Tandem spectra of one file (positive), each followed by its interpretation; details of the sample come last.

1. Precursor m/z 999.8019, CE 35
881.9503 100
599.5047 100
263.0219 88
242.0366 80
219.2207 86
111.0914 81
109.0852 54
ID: Ion formula probably C63H108NaO7+. This scan alone may not settle the call. RT = 8.4 min

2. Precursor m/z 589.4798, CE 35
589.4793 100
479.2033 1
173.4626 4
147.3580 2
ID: Composition C35H66NaO5+; not identified further. Another ion of the same compound would help confirm this. RT = 8.4 min

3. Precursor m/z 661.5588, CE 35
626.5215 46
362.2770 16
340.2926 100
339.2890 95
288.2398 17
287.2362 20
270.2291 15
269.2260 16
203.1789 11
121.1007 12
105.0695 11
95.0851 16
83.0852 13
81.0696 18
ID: Composition C41H74NO5+; not identified further. Class: Glycerolipids. What was isolated is the M+1 isotope of that ion. RT = 8.4 min

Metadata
Organism: Homo sapiens
Mass spectrometer: Obitrap ID-X Tribrid
Decomposition stage: Fresh
Method: reversed-phase C18, positive ESI, lipidomics
Material: tibial bone
Time: 2-10 days (fresh, pre-placement)
Clinical group: deceased body donor
Project: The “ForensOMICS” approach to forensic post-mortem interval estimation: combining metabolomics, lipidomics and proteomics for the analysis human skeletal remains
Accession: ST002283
